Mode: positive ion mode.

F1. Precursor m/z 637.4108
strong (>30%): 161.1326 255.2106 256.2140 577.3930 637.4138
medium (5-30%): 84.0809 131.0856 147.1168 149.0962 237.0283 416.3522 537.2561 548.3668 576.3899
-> Tentative composition C35H58NO9+. The selected precursor is its M+1 isotope peak. RT = 515 s

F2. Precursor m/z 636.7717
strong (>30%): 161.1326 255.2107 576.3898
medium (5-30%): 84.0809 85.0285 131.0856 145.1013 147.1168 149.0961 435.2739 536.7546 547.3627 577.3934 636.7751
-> By mass alone: 161.1326 C12H17+, 149.0961 C10H13O+, 147.1168 C11H15+, 145.1013 C11H13+, 131.0856 C10H11+, 85.0285 C4H5O2+, 84.0809 C5H10N+. Often a marker: 84.0809 (lysine or pipecolate immonium); isomers are possible. Formula: undetermined. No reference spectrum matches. RT = 517 s

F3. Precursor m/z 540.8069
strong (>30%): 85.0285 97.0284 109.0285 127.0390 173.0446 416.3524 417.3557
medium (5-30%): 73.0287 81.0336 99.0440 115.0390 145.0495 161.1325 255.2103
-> By mass alone: 161.1325 C12H17+, 127.0390 C6H7O3+, 115.0390 C5H7O3+, 109.0285 C6H5O2+, 99.0440 C5H7O2+, 97.0284 C5H5O2+, 85.0285 C4H5O2+, 81.0336 C5H5O+, 73.0287 C3H5O2+. Formula: undetermined. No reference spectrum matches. RT = 521 s

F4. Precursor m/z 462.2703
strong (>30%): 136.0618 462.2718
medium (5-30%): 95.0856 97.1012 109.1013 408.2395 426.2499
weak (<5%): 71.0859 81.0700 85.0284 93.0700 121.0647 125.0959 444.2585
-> Tentative composition C23H36N5O5+. Confidence 0.70. RT = 523 s.
Annotated peaks: 462.2718 C23H36N5O5+ (precursor); 444.2585 C23H34N5O4+ (H2O lost); 426.2499 C23H32N5O3+ (2 H2O lost); 408.2395 C23H30N5O2+ (3 H2O lost); 136.0618 C5H6N5+; 125.0959 C8H13O+; 121.0647 C8H9O+; 109.1013 C8H13+; 97.1012 C7H13+; 95.0856 C7H11+

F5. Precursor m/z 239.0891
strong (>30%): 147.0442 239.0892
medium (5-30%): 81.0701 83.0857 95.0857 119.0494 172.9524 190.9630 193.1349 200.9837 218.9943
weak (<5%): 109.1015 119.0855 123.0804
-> Tentative composition C10H16NaO5+. A better scan would help confirm this. RT = 539 s

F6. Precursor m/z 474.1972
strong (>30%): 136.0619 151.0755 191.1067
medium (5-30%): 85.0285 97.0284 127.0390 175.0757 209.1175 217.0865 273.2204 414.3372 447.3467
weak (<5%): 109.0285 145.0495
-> Tentative composition C21H32NO11+. Confidence 0.51. RT = 546 s.
Annotated peaks: 217.0865 C13H13O3+; 209.1175 C12H17O3+; 191.1067 C12H15O2+; 175.0757 C11H11O2+; 151.0755 C9H11O2+; 145.0495 C6H9O4+; 127.0390 C6H7O3+; 109.0285 C6H5O2+; 97.0284 C5H5O2+; 85.0285 C4H5O2+

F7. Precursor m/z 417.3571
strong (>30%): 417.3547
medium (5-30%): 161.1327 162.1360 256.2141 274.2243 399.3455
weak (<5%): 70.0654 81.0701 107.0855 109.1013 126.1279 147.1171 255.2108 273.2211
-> Tentative composition C27H46NO2+. The selected precursor is its M+1 isotope peak. Confidence 0.70. RT = 546 s

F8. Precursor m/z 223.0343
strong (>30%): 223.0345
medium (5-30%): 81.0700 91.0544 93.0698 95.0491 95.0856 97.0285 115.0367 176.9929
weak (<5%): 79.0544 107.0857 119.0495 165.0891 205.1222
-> Tentative composition C5H13NaO6P+. Another ion of the same compound would help confirm this. RT = 548 s

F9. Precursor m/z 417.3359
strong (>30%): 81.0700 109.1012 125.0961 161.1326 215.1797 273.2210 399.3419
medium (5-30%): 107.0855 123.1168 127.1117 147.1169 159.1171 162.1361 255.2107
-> By mass alone: 161.1326 C12H17+, 159.1171 C12H15+, 147.1169 C11H15+, 127.1117 C8H15O+, 125.0961 C8H13O+, 123.1168 C9H15+, 109.1012 C8H13+, 107.0855 C8H11+, 81.0700 C6H9+. Formula: undetermined. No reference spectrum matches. RT = 554 s

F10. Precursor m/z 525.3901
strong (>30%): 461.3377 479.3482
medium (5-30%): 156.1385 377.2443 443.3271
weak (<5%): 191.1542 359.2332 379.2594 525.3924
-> Mass differences fit C2H6O to 479.3482. By mass alone: 156.1385 C9H18NO+. Formula: undetermined. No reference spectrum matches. RT = 557 s

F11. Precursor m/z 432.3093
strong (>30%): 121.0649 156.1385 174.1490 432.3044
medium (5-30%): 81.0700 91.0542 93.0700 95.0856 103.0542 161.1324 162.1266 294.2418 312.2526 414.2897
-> By mass alone: 174.1490 C9H20NO2+, 161.1324 C12H17+, 156.1385 C9H18NO+, 121.0649 C8H9O+, 103.0542 C8H7+, 95.0856 C7H11+, 93.0700 C7H9+, 91.0542 C7H7+, 81.0700 C6H9+. Tentative formulas, best first: C26H42NO4+, score 0.48. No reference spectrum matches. RT = 560 s

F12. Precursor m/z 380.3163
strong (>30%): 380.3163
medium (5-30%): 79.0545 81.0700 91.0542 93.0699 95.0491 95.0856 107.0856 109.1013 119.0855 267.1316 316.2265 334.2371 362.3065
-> Tentative composition C23H42NO3+. Confidence 0.80. RT = 567 s.
Annotated peaks: 380.3163 C23H42NO3+ (precursor); 362.3065 C23H40NO2+ (H2O lost); 119.0855 C9H11+; 109.1013 C8H13+; 107.0856 C8H11+; 95.0856 C7H11+; 95.0491 C6H7O+; 93.0699 C7H9+; 91.0542 C7H7+; 81.0700 C6H9+; 79.0545 C6H7+

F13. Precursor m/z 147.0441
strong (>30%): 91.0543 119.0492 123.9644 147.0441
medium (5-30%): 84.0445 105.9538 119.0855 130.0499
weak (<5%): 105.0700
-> Composition C9H7O2+; not identified further. Confidence 1.00. RT = 570 s.
Annotated peaks: 147.0441 C9H7O2+ (precursor); 119.0492 C8H7O+ (CO lost); 91.0543 C7H7+ (C2O2 lost)

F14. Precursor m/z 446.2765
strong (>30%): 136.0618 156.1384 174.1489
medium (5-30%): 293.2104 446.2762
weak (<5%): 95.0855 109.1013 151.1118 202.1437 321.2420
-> Tentative composition C23H36N5O4+. Another ion of the same compound would help confirm this. Confidence 0.58. RT = 575 s.
Annotated peaks: 446.2762 C23H36N5O4+ (precursor); 321.2420 C20H33O3+; 293.2104 C18H29O3+; 202.1437 C10H20NO3+; 174.1489 C9H20NO2+; 156.1384 C9H18NO+; 151.1118 C10H15O+; 136.0618 C5H6N5+; 95.0855 C7H11+

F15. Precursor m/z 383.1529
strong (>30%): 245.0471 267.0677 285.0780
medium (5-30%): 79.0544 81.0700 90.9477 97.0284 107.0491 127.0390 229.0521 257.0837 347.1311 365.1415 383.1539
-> Reads as iron adduct ion (FeC18H31O5+). A better scan would help confirm this. Confidence 0.59. RT = 584 s

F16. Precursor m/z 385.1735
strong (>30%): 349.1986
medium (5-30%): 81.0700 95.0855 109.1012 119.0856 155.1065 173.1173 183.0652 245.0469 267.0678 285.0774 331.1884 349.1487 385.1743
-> By mass alone: 173.1173 C9H17O3+, 155.1065 C9H15O2+, 119.0856 C9H11+, 109.1012 C8H13+, 95.0855 C7H11+, 81.0700 C6H9+. Formula: undetermined. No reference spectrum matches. RT = 602 s

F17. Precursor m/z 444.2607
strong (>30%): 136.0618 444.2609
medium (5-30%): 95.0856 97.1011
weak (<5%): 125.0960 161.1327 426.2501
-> By mass alone: 136.0618 C5H6N5+, 97.1011 C7H13+, 95.0856 C7H11+. Often a marker: 136.0618 (protonated adenine); isomers are possible. Tentative formulas, best first: C23H34N5O4+, score 0.42. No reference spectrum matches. RT = 602 s

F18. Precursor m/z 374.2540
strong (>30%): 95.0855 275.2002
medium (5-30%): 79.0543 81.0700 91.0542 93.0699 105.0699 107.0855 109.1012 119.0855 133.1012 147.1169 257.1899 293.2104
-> Tentative composition C19H36NO6+. Another ion of the same compound would help confirm this. Confidence 0.79. RT = 609 s.
Annotated peaks: 293.2104 C18H29O3+ (CH7NO3 lost); 275.2002 C18H27O2+ (CH9NO4 lost); 257.1899 C18H25O+; 147.1169 C11H15+; 133.1012 C10H13+; 119.0855 C9H11+; 109.1012 C8H13+; 107.0855 C8H11+; 105.0699 C8H9+; 95.0855 C7H11+; 93.0699 C7H9+; 91.0542 C7H7+; 81.0700 C6H9+; 79.0543 C6H7+

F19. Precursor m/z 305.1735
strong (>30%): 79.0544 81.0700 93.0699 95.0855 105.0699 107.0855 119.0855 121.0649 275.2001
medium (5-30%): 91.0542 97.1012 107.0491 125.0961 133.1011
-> Tentative composition C18H25O4+. Confidence 0.61. RT = 629 s.
Annotated peaks: 133.1011 C10H13+; 125.0961 C8H13O+; 121.0649 C8H9O+; 119.0855 C9H11+; 107.0855 C8H11+; 107.0491 C7H7O+; 105.0699 C8H9+; 97.1012 C7H13+; 95.0855 C7H11+; 93.0699 C7H9+; 91.0542 C7H7+; 81.0700 C6H9+; 79.0544 C6H7+

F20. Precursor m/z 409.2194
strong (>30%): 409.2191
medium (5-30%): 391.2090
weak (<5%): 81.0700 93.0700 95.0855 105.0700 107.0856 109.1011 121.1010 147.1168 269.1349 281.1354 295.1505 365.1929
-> Tentative composition C20H34NaO7+. Confidence 0.81. RT = 633 s.
Annotated peaks: 409.2191 C20H34NaO7+ (precursor); 391.2090 C20H32NaO6+ (H2O lost); 365.1929 C18H30NaO6+ (C2H4O lost); 295.1505 C14H24NaO5+; 281.1354 C13H22NaO5+; 269.1349 C12H22NaO5+; 147.1168 C11H15+; 121.1010 C9H13+; 109.1011 C8H13+; 107.0856 C8H11+; 105.0700 C8H9+; 95.0855 C7H11+; 93.0700 C7H9+; 81.0700 C6H9+

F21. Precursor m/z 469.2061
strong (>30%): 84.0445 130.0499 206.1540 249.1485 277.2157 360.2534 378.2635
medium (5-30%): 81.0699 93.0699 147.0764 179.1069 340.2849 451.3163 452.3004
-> Composition C23H33O10+; not identified further. A better scan would help confirm this. RT = 634 s

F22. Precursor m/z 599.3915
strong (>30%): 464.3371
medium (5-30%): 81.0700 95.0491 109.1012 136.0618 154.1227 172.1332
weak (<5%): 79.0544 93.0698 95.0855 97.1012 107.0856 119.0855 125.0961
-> By mass alone: 172.1332 C9H18NO2+, 154.1227 C9H16NO+, 136.0618 C5H6N5+, 109.1012 C8H13+, 95.0491 C6H7O+, 81.0700 C6H9+. Often a marker: 136.0618 (protonated adenine); isomers are possible. Formula: undetermined. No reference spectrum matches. RT = 634 s

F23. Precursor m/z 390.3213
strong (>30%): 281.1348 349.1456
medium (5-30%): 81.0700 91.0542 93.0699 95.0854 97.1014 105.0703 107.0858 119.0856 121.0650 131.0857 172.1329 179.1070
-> By mass alone: 131.0857 C10H11+, 121.0650 C8H9O+, 119.0856 C9H11+, 107.0858 C8H11+, 105.0703 C8H9+, 97.1014 C7H13+, 95.0854 C7H11+, 93.0699 C7H9+, 91.0542 C7H7+, 81.0700 C6H9+. Often a marker: 91.0542 (benzyl or tropylium); isomers are possible. Formula: undetermined. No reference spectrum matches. RT = 638 s

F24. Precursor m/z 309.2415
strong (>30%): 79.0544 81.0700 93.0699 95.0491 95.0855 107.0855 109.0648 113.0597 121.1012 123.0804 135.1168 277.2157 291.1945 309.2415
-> Likely the lipid FA 18:3;O methyl ester (C19H32O3, [M+H]+). Confidence 0.72. RT = 645 s.
Annotated peaks: 309.2415 C19H33O3+ (precursor); 277.2157 C18H29O2+ (CH4O lost); 135.1168 C10H15+; 123.0804 C8H11O+; 121.1012 C9H13+; 113.0597 C6H9O2+; 109.0648 C7H9O+; 107.0855 C8H11+; 95.0855 C7H11+; 95.0491 C6H7O+; 93.0699 C7H9+; 81.0700 C6H9+; 79.0544 C6H7+

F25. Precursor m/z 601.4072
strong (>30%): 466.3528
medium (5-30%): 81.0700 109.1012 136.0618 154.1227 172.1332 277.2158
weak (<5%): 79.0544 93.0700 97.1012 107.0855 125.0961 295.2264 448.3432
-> By mass alone: 172.1332 C9H18NO2+, 154.1227 C9H16NO+, 136.0618 C5H6N5+, 109.1012 C8H13+, 81.0700 C6H9+. Often a marker: 136.0618 (protonated adenine); isomers are possible. Tentative formulas, best first: C32H53N6O5+, score 0.10. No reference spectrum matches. RT = 656 s

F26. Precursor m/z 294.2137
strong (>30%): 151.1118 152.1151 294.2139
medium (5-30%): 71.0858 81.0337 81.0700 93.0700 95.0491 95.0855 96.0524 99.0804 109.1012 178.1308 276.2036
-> Composition C18H29O3+; not identified further. The selected precursor is its M+1 isotope peak. Confidence 0.98. RT = 685 s

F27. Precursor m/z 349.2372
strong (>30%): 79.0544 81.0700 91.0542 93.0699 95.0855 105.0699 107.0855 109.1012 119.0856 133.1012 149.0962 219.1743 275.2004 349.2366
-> Tentatively the lipid MG 18:4;O (C21H34O5, [M+H-H2O]+). Confidence 0.58. RT = 689 s.
Annotated peaks: 349.2366 C21H33O4+ (precursor); 275.2004 C18H27O2+ (C3H6O2 lost); 219.1743 C15H23O+; 149.0962 C10H13O+; 133.1012 C10H13+; 119.0856 C9H11+; 109.1012 C8H13+; 107.0855 C8H11+; 105.0699 C8H9+; 95.0855 C7H11+; 93.0699 C7H9+; 91.0542 C7H7+; 81.0700 C6H9+; 79.0544 C6H7+

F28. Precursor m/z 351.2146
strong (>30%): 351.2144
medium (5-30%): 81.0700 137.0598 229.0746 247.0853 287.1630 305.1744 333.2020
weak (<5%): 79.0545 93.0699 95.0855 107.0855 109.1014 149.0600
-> By mass alone: 109.1014 C8H13+, 107.0855 C8H11+, 95.0855 C7H11+, 93.0699 C7H9+, 81.0700 C6H9+, 79.0545 C6H7+. Formula: undetermined. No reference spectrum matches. RT = 693 s

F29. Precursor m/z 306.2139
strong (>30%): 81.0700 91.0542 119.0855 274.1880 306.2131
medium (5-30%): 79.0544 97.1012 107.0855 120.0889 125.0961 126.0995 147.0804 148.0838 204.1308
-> Composition C19H29O3+; not identified further. The selected precursor is its M+1 isotope peak. RT = 694 s

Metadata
Sample origin: Solanum lycopersicum
Acquired on: Q Exactive
Preparation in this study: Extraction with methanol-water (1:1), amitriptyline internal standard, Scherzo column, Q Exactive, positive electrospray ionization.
Material: Seedling
Method: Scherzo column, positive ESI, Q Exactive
Time: 1 days post planting
Extract: methanol-water (1:1)
Project: Tomato Endophyte Positive Mode
Repository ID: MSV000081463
